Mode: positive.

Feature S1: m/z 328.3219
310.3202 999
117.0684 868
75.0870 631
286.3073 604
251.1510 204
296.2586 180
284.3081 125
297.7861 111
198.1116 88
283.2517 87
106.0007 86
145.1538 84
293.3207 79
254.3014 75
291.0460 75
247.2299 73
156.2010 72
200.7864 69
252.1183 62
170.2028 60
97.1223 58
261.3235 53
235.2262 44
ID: Best ion formula, uncertain: C20H42NO2+. Some main peaks are unassigned, so the spectrum may be mixed. Elutes at 8.5 min.

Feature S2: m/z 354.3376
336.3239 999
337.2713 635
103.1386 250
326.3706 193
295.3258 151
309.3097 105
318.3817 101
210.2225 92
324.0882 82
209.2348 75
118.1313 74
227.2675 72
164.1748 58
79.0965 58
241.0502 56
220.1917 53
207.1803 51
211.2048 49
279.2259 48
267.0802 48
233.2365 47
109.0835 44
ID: Best ion formula, uncertain: C22H44NO2+. Some main peaks are unassigned, so the spectrum may be mixed. Elutes at 8.0 min.

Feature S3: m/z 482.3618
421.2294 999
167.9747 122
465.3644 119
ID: The ion is C24H53NO6P+. A better scan would help confirm this. Some main peaks are unassigned, so the spectrum may be mixed. Elutes at 8.6 min.

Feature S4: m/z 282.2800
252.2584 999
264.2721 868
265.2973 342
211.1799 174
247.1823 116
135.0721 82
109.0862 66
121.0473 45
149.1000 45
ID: The ion is C18H36NO+. Some main peaks are unassigned, so the spectrum may be mixed. Elutes at 8.5 min.

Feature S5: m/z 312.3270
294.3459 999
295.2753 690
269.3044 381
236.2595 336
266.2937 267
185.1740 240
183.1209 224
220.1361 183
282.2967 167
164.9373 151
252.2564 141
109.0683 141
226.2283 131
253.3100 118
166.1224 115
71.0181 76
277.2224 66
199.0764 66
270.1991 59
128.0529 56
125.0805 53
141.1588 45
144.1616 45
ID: The ion is C20H42NO+. A better scan would help confirm this. Some main peaks are unassigned, so the spectrum may be mixed. Elutes at 8.6 min.

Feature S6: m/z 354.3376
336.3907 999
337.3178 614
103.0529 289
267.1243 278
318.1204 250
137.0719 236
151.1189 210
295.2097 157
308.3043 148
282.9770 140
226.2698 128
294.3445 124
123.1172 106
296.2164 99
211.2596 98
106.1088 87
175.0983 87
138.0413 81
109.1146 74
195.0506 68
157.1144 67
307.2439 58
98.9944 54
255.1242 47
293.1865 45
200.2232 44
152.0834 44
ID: Best ion formula, uncertain: C22H44NO2+. Some main peaks are unassigned, so the spectrum may be mixed. Elutes at 8.4 min.

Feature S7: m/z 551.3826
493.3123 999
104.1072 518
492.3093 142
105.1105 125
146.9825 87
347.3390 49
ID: Neutral losses: C3H9N to 492.3093. Fragments with one fitting formula: 104.1072 C5H14NO+. Commonly read as 104.1072 (choline), though other structures fit. No formula scored well. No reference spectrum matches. Elutes at 8.0 min.

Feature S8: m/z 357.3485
296.2957 999 C19H38NO+
115.0869 215 C5H11N2O+
357.3516 177 C21H45N2O2+ (precursor)
268.2644 88 C17H34NO+
147.1133 79 C6H15N2O2+
130.0867 71 C6H12NO2+
ID: Likely formula C21H44N2O2 ([M+H]+, ion C21H45N2O2+). Estimated probability 0.85. Elutes at 8.1 min.
Chance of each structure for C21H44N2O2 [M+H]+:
  3-(hexadecanoylamino)-N,N-dimethylpropan-1-amine oxide, CCCCCCCCCCCCCCCC(=O)NCCC[N+](C)(C)[O-] 0.15
  N-[3-(2-hydroxyethylamino)propyl]hexadecanamide, CCCCCCCCCCCCCCCC(=O)NCCCNCCO 0.07
  other 0.78

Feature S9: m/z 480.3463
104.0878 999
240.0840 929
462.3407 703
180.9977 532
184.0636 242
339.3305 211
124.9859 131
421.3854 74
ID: The ion is C24H51NO6P+. A better scan would help confirm this. Some main peaks are unassigned, so the spectrum may be mixed. Elutes at 8.3 min.

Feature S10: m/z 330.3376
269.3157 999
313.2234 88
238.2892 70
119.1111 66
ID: Best ion formula, uncertain: C20H44NO2+. Some main peaks are unassigned, so the spectrum may be mixed. Elutes at 8.3 min.

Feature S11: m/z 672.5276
133.0863 999 C6H13O3+
177.1126 243 C8H17O4+
117.0911 105 C6H13O2+
489.3591 65
111.1173 58 C8H15+
97.1015 52 C7H13+
285.2784 47
131.0706 45 C6H11O3+
613.3434 40
ID: Tentatively CCCCCCCCCCCCCCOCCOCCOCCOCCOCCOCCOCCOCCOCCOCCO or a related isomer (C34H70O11, [M+NH4]+). Class: Organooxygen compounds. Estimated probability 0.52. Elutes at 8.5 min.
Chance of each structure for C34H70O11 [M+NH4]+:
  CCCCCCCCCCCCCCOCCOCCOCCOCCOCCOCCOCCOCCOCCOCCO 0.48
  other 0.52

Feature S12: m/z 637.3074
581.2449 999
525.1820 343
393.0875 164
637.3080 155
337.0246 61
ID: Neutral losses: C4H8 to 581.2449. Tentative formulas, best first: C28H46N4NaO11+, score 0.31. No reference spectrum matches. Elutes at 8.0 min.

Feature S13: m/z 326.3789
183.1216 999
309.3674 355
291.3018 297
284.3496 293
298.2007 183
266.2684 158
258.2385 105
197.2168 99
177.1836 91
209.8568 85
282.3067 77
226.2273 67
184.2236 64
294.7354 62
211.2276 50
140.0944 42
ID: Best ion formula, uncertain: C22H48N+. Some main peaks are unassigned, so the spectrum may be mixed. Elutes at 8.2 min.

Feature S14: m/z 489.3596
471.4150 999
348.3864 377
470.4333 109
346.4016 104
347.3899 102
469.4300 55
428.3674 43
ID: The ion is C30H49O5+. A better scan would help confirm this. Some main peaks are unassigned, so the spectrum may be mixed. Elutes at 8.1 min.

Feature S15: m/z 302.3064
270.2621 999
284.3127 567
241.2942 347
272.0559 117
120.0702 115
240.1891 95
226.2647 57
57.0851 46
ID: Best ion formula, uncertain: C18H40NO2+. Some main peaks are unassigned, so the spectrum may be mixed. Elutes at 8.3 min.

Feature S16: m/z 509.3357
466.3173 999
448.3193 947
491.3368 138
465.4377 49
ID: Tentative formulas, best first: C24H50N2O7P+, score 0.41. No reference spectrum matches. Elutes at 8.2 min.

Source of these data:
Sample origin: Homo sapiens
MS platform: LTQ Orbitrap Velos
Run details: treatment: viral protein ORF3a plasmid; material: cells; time: 48 h; strain: HEK293T
Project: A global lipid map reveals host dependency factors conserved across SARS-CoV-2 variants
